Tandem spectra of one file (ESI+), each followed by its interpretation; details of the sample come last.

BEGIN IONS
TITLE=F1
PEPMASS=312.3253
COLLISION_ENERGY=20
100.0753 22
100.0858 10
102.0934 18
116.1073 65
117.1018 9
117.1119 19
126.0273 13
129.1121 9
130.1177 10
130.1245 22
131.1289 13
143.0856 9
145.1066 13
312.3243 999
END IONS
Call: Tentatively N,N-dimethyloctadecanamide, CCCCCCCCCCCCCCCCCC(=O)N(C)C or a related isomer (C20H41NO, [M+H]+). It comes off at 3.2 min.

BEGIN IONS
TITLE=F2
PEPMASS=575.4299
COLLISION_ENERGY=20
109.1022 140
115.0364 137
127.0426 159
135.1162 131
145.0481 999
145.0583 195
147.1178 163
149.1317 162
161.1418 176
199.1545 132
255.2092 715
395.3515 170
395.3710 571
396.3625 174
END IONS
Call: Tentative composition C35H59O6+. It comes off at 3.2 min.
Fragment ions: 109.1022 C8H13+; 135.1162 C10H15+; 145.0481 C6H9O4+; 147.1178 C11H15+; 149.1317 C11H17+; 255.2092 C19H27+; 395.3515 C25H47O3+; 395.3710 C29H47+
Structure candidates for C35H58O6 [M+H]+, most likely first: Stigmasterol glucoside, CCC(C=CC(C)C1CCC2C3CC=C4CC(OC5OC(CO)C(O)C(O)C5O)CCC4(C)C3CCC12C)C(C)C, p=0.25; CCC(C=CC(C)C1CCC2C3=C(CCC21C)C1(C)CCC(OC2OC(CO)C(O)C(O)C2O)CC1CC3)C(C)C, p=0.05; CCC(CC)CCCC(C)C1CCC2C3CC=C4CC(OC5OC(CO)C(O)C(O)C5O)CCC45CC35CCC12C, p=0.04; CCC(C=CC(C)C1CCC2C3C=CC4CC(OC5OC(CO)C(O)C(O)C5O)CCC4(C)C3CCC12C)C(C)C, p=0.03; none of these, p=0.63

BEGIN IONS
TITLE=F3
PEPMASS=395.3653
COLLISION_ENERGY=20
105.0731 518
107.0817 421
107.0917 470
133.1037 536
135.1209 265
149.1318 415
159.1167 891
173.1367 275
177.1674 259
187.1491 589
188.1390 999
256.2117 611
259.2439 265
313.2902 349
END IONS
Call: Tentative composition C29H47+. May be an in-source fragment. Much of the strong signal is not assigned to this ion. It comes off at 3.3 min.

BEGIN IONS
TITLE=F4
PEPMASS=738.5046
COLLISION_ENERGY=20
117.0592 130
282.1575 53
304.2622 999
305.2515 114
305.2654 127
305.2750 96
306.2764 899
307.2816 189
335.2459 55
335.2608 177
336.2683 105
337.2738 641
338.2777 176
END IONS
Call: Tentatively LNAPE 36:5|LNAPE 18:2/N-18:3, CCC=CCC=CCC=CCCCCCCCC(=O)NCCOP(=O)(O)OCC(O)COC(=O)CCCCCCCC=CCC=CCCCCC or a related isomer (C41H72NO8P, [M+H]+). It comes off at 3.3 min.
Fragment ions: 304.2622 C20H34NO+; 306.2764 C20H36NO+; 337.2738 C21H37O3+
Structure candidates for C41H72NO8P [M+H]+, most likely first: LNAPE 36:5|LNAPE 18:2/N-18:3, CCC=CCC=CCC=CCCCCCCCC(=O)NCCOP(=O)(O)OCC(O)COC(=O)CCCCCCCC=CCC=CCCCCC, p=0.52; none of these, p=0.48

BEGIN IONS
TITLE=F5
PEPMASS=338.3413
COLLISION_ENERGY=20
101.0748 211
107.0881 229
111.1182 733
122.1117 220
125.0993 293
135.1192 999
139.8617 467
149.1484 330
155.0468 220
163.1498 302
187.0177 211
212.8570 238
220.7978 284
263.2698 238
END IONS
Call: The ion is C22H44NO+. A better scan would help confirm this. Much of the strong signal is not assigned to this ion. It comes off at 3.3 min.

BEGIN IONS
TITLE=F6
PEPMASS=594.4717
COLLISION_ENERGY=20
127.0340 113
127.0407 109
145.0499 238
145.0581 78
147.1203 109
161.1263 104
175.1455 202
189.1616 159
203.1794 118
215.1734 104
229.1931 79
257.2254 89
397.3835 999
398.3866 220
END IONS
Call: Tentatively Daucosterol, CCC(CCC(C)C1CCC2C3CC=C4CC(OC5OC(CO)C(O)C(O)C5O)CCC4(C)C3CCC12C)C(C)C or a related isomer (C35H60O6, [M+NH4]+). Class: Steroids and steroid derivatives. It comes off at 3.3 min.
Fragment ions: 127.0407 C6H7O3+; 145.0499 C6H9O4+; 203.1794 C15H23+; 229.1931 C17H25+; 257.2254 C19H29+; 397.3835 C29H49+

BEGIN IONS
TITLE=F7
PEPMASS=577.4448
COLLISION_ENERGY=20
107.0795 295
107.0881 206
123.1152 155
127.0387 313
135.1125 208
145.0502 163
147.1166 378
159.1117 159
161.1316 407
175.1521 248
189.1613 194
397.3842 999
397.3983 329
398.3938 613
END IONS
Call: Tentative composition C35H61O6+. It comes off at 3.3 min.
Fragment ions: 123.1152 C9H15+; 127.0387 C6H7O3+; 145.0502 C6H9O4+; 147.1166 C11H15+; 161.1316 C12H17+; 397.3842 C29H49+
Structure candidates for C35H60O6 [M+H]+, most likely first: Daucosterol, CCC(CCC(C)C1CCC2C3CC=C4CC(OC5OC(CO)C(O)C(O)C5O)CCC4(C)C3CCC12C)C(C)C, p=0.25; CCC(CCC(C)C1CCC2C3CC=C4C(OC5OC(CO)C(O)C(O)C5O)CCCC4(C)C3CCC12C)C(C)C, p=0.04; CCC(CCC(C)C1CCC2C1CCC1C3(C)CCC(OC4OC(CO)C(O)C(O)C4O)CC3=CCC21C)C(C)C, p=0.03; none of these, p=0.68

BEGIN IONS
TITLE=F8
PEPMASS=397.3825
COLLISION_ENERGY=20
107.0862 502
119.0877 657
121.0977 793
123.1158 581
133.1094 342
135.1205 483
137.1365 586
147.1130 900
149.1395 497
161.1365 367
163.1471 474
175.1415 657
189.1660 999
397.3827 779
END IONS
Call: Tentative composition C29H49+. May be an in-source fragment. Much of the strong signal is not assigned to this ion. It comes off at 3.4 min.

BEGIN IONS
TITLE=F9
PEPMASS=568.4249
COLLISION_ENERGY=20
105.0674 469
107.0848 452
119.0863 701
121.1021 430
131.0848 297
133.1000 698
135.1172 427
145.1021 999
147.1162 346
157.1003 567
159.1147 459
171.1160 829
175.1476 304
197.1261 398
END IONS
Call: Tentative composition C40H55O2+. The selected precursor is its M+1 isotope peak. It comes off at 3.4 min.

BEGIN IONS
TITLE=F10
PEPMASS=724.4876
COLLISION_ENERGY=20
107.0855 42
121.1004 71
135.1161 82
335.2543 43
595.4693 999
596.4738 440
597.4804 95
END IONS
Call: The ion is C40H71NO8P+. It comes off at 3.5 min.

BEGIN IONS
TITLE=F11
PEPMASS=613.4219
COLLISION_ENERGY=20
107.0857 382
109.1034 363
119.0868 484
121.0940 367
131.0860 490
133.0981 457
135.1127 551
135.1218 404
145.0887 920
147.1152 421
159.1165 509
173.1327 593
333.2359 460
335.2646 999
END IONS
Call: Tentative composition C41H57O4+. A better scan would help confirm this. It comes off at 3.5 min.

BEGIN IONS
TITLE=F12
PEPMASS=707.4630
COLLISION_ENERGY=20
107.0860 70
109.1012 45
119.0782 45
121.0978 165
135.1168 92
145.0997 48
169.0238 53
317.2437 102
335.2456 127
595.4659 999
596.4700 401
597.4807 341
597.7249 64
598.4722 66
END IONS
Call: Tentatively CCC=CCC=CCC=CCCCCCCCC(=O)OCC(COP(=O)(O)OC)OC(=O)CCCCCCCC=CCC=CCC=CCC or a related isomer (C40H67O8P, [M+H]+). It comes off at 3.5 min.
Fragment ions: 107.0860 C8H11+; 109.1012 C8H13+; 135.1168 C10H15+; 145.0997 C11H13+
Structure candidates for C40H67O8P [M+H]+, most likely first: CCC=CCC=CCC=CCCCCCCCC(=O)OCC(COP(=O)(O)OC)OC(=O)CCCCCCCC=CCC=CCC=CCC, p=0.18; CCC=CCC=CCC=CCC=CCC=CCCCCCC(=O)OC(COC(=O)CCCCCCCC=CCCCC)COP(=O)(O)OC, p=0.12; CCC=CCC=CCC=CCCCCCCCCCC(=O)OC(COC(=O)CCCCCC=CCC=CCC=CCC)COP(=O)(O)OC, p=0.09; CCC=CCC=CCC=CCC=CCCCCC(=O)OC(COC(=O)CCCCCCCC=CCC=CCCCCC)COP(=O)(O)OC, p=0.04; none of these, p=0.57

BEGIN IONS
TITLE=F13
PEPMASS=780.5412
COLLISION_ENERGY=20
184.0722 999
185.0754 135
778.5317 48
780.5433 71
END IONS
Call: Likely the lipid PC 36:6 (C44H76NO8P, [M+H]+). The selected precursor is its M+2 isotope peak. It comes off at 3.6 min.

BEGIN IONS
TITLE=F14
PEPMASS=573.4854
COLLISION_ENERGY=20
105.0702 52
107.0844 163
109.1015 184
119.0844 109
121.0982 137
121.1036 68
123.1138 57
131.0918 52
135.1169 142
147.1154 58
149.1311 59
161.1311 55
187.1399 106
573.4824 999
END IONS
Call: Tentative composition C37H65O4+. A better scan would help confirm this. It comes off at 3.6 min.
Fragment ions: 105.0702 C8H9+; 107.0844 C8H11+; 109.1015 C8H13+; 119.0844 C9H11+; 135.1169 C10H15+; 147.1154 C11H15+; 149.1311 C11H17+; 161.1311 C12H17+; 573.4824 C37H65O4+ precursor

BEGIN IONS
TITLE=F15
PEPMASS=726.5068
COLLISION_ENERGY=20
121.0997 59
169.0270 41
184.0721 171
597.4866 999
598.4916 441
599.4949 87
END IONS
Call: The ion is C40H73NO8P+. It comes off at 3.7 min.

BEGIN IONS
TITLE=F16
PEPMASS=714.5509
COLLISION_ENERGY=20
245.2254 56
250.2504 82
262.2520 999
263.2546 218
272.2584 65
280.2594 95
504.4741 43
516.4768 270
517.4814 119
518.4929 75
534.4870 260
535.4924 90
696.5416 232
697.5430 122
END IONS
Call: Tentatively the lipid HexCer 34:2;O3 (C40H75NO9, [M+H]+). It comes off at 3.8 min.
Fragment ions: 245.2254 C18H29+; 250.2504 C17H32N+; 262.2520 C18H32N+; 272.2584 C16H34NO2+; 504.4741 C33H62NO2+; 516.4768 C34H62NO2+; 518.4929 C34H64NO2+; 534.4870 C34H64NO3+; 696.5416 C40H74NO8+

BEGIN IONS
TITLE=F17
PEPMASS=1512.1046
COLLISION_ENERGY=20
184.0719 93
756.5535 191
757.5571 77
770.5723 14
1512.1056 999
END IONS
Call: Tentative composition C84H157N2O16P2+. Another ion of the same compound would help confirm this. It comes off at 3.9 min.

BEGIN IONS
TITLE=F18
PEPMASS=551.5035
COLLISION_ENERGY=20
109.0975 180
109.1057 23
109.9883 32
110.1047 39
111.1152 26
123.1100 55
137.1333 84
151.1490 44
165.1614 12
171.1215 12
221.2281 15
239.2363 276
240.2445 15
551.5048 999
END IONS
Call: Tentative composition C35H67O4+. It comes off at 3.9 min.
Fragment ions: 111.1152 C8H15+; 137.1333 C10H17+; 151.1490 C11H19+; 221.2281 C16H29+; 239.2363 C16H31O+; 551.5048 C35H67O4+ precursor

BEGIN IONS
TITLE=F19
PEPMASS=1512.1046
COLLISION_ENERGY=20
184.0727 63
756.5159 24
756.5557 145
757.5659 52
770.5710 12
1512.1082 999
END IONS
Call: Tentative composition C84H157N2O16P2+. Another ion of the same compound would help confirm this. It comes off at 3.9 min.

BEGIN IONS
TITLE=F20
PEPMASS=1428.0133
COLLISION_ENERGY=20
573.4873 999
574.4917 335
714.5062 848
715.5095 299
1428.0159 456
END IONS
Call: The ion is C78H145N2O16P2+. Another ion of the same compound would help confirm this. Much of the strong signal is not assigned to this ion. It comes off at 4.0 min.

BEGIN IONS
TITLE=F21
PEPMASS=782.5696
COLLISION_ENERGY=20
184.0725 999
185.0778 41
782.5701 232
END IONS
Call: Ion C44H81NO8P+, likely [M+H]+ of C44H80NO8P; structure open. It comes off at 4.0 min.
Fragment ions: 184.0725 C5H15NO4P+; 782.5701 C44H81NO8P+ precursor

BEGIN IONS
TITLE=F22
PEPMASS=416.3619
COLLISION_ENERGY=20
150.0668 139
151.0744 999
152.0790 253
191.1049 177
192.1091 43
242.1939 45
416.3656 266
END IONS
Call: Formula candidates: C26H46N3O+ (43% of fragment height). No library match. It comes off at 4.1 min.

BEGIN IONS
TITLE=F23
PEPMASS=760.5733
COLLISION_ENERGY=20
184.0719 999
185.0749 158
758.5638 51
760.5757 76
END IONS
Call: Likely the lipid PC 34:2 (C42H80NO8P, [M+H]+). The selected precursor is its M+2 isotope peak. It comes off at 4.2 min.

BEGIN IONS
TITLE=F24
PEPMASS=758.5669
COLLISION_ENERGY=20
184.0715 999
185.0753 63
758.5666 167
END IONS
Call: Tentatively the lipid PC 34:2 (C42H80NO8P, [M+H]+). It comes off at 4.2 min.
Fragment ions: 184.0715 C5H15NO4P+; 758.5666 C42H81NO8P+ precursor

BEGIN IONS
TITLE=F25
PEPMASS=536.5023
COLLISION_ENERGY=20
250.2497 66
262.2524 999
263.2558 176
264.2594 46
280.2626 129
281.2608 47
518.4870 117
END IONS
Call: Tentatively the lipid Cer 34:2;O2 (C34H65NO3, [M+H]+). Another ion of the same compound would help confirm this. It comes off at 4.3 min.
Fragment ions: 262.2524 C18H32N+; 280.2626 C18H34NO+

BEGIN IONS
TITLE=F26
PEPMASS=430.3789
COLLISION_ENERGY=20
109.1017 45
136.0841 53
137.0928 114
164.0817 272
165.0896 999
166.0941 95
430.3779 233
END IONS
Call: Tentative composition C29H49O2+. The selected precursor is its M+1 isotope peak. It comes off at 4.3 min.

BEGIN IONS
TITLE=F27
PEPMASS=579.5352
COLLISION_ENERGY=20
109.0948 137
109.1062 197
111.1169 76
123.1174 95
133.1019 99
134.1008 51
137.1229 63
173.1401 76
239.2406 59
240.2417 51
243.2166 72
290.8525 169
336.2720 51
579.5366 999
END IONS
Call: The ion is C37H71O4+. A better scan would help confirm this. It comes off at 4.3 min.

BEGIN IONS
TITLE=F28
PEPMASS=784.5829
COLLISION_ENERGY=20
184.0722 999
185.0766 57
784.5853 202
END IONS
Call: Ion C44H83NO8P+, likely [M+H]+ of C44H82NO8P; structure open. It comes off at 4.4 min.
Fragment ions: 184.0722 C5H15NO4P+; 784.5853 C44H83NO8P+ precursor

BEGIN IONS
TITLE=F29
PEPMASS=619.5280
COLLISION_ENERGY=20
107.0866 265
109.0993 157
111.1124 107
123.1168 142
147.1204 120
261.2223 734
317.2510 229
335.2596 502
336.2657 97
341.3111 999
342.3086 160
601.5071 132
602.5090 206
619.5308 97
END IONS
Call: The ion is C39H71O5+. It comes off at 4.5 min.

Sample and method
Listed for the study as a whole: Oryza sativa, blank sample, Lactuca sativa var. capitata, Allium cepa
Mass spectrometer: Waters Xevo G2 Q-Tof
Sample: organism: Cucurbita pepo var. melopepo; tissue: pericarp
Study: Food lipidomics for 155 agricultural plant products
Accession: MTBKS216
